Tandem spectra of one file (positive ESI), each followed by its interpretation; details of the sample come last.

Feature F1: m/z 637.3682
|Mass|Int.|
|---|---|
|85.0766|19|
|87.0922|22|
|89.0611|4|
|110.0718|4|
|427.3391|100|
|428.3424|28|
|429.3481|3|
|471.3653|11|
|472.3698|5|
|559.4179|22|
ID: Fragments with one fitting formula: 87.0922 C4H11N2+, 85.0766 C4H9N2+. No confident formula. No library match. Elutes at 6.2 min.

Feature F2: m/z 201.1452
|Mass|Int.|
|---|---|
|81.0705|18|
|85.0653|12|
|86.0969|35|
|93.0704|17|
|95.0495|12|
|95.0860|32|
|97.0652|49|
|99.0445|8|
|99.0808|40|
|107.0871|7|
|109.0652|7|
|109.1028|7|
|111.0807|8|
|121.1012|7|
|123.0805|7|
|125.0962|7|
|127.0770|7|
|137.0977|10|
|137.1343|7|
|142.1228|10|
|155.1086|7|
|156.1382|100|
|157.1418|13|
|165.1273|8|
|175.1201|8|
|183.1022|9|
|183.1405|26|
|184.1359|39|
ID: Fragments with one fitting formula: 156.1382 C9H18NO+. No confident formula. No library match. Elutes at 2.0 min.

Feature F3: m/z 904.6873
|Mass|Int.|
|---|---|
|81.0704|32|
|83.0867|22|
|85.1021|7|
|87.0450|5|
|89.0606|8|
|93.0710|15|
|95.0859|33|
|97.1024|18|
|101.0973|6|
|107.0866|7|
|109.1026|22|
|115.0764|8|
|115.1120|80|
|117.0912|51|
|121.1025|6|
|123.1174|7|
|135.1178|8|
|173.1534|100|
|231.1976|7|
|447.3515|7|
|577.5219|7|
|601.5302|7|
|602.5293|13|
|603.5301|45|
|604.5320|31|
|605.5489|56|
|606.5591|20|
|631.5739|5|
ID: Fragments with one fitting formula: 173.1534 C10H21O2+, 123.1174 C9H15+, 117.0912 C6H13O2+, 115.1120 C7H15O+, 95.0859 C7H11+, 81.0704 C6H9+. No confident formula. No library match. Elutes at 5.9 min.

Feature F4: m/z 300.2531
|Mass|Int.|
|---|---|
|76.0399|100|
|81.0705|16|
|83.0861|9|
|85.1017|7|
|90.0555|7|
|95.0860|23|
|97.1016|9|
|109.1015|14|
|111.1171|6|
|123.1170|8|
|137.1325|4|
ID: Ion C17H34NO3+, likely [M+H]+ of C17H33NO3; structure open. Likely class: Carboxylic acids and derivatives. Elutes at 5.4 min.
Fragment ions: 76.0399 C2H6NO2+ | 81.0705 C6H9+ | 83.0861 C6H11+ | 85.1017 C6H13+ | 90.0555 C3H8NO2+ | 95.0860 C7H11+ | 97.1016 C7H13+ | 109.1015 C8H13+ | 111.1171 C8H15+ | 123.1170 C9H15+ | 137.1325 C10H17+
Structure candidates for C17H33NO3 [M+H]+, most likely first: 0.30 Gly-C15:0, CCCCCCCCCCCCCCC(=O)NCC(=O)O | 0.70 none of these

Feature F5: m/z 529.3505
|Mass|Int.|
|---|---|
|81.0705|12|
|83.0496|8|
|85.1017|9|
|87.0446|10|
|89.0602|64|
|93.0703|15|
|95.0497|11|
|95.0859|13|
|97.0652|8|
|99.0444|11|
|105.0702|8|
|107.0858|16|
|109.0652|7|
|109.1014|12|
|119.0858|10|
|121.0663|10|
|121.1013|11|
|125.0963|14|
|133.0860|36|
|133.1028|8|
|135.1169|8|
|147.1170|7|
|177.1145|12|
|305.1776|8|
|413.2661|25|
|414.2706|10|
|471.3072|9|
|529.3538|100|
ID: Fragments with one fitting formula: 147.1170 C11H15+, 135.1169 C10H15+, 133.0860 C6H13O3+, 121.1013 C9H13+, 119.0858 C9H11+, 109.1014 C8H13+, 109.0652 C7H9O+, 107.0858 C8H11+, 105.0702 C8H9+, 99.0444 C5H7O2+, 97.0652 C6H9O+, 95.0859 C7H11+, 95.0497 C6H7O+, 93.0703 C7H9+, 89.0602 C4H9O2+, 87.0446 C4H7O2+, 85.1017 C6H13+, 83.0496 C5H7O+, 81.0705 C6H9+. Often a marker: 133.0860 (polyethylene glycol unit), 89.0602 (polyethylene glycol unit); isomers are possible. No confident formula. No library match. Elutes at 5.4 min.

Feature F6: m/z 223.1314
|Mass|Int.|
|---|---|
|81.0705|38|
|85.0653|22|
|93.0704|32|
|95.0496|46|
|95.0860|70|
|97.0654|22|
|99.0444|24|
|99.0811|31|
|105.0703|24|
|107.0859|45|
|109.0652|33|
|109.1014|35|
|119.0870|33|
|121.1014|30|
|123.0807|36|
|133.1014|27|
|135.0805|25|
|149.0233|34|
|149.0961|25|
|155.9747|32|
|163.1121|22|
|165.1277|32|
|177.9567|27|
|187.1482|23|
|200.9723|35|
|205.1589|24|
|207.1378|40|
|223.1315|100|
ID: Fragments with one fitting formula: 165.1277 C11H17O+, 163.1121 C11H15O+, 149.0961 C10H13O+, 135.0805 C9H11O+, 133.1014 C10H13+, 121.1014 C9H13+, 109.1014 C8H13+, 109.0652 C7H9O+, 107.0859 C8H11+, 105.0703 C8H9+, 99.0811 C6H11O+, 99.0444 C5H7O2+, 97.0654 C6H9O+, 95.0860 C7H11+, 95.0496 C6H7O+, 93.0704 C7H9+, 85.0653 C5H9O+, 81.0705 C6H9+. No confident formula. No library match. Elutes at 4.6 min.

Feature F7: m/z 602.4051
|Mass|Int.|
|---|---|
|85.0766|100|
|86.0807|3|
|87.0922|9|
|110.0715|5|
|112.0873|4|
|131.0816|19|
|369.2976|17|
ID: Fragments with one fitting formula: 131.0816 C5H11N2O2+, 87.0922 C4H11N2+, 85.0766 C4H9N2+. No confident formula. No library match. Elutes at 5.9 min.

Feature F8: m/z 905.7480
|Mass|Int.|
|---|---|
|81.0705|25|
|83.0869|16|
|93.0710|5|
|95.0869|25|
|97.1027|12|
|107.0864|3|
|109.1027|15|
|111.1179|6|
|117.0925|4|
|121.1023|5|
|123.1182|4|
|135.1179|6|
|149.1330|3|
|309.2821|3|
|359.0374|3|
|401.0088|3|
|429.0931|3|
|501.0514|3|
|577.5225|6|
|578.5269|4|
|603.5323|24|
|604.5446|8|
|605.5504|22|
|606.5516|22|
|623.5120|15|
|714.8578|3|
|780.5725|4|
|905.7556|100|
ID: Best ion formula, uncertain: C57H100NaO6+. The selected precursor is its M+2 isotope peak. Elutes at 6.4 min.

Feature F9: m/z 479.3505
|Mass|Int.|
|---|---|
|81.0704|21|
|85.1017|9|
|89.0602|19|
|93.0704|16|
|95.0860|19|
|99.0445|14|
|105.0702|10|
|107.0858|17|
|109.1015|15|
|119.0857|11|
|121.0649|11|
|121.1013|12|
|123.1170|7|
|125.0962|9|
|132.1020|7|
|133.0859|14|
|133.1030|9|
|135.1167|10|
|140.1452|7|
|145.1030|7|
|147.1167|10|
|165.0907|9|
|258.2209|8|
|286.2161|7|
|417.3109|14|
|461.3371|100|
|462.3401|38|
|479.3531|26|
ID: Fragments with one fitting formula: 147.1167 C11H15+, 135.1167 C10H15+, 133.0859 C6H13O3+, 132.1020 C6H14NO2+, 123.1170 C9H15+, 121.1013 C9H13+, 121.0649 C8H9O+, 119.0857 C9H11+, 109.1015 C8H13+, 107.0858 C8H11+, 105.0702 C8H9+, 99.0445 C5H7O2+, 95.0860 C7H11+, 93.0704 C7H9+, 89.0602 C4H9O2+, 85.1017 C6H13+, 81.0704 C6H9+. Often a marker: 89.0602 (polyethylene glycol unit); isomers are possible. No confident formula. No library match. Elutes at 5.4 min.

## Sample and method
Listed for the study as a whole: Homo sapiens, environmental samples
MS platform: Orbitrap (Q-Exactive)
Preparation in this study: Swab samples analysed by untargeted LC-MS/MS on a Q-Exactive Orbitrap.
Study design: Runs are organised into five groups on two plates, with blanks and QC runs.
Material: swab
Accession: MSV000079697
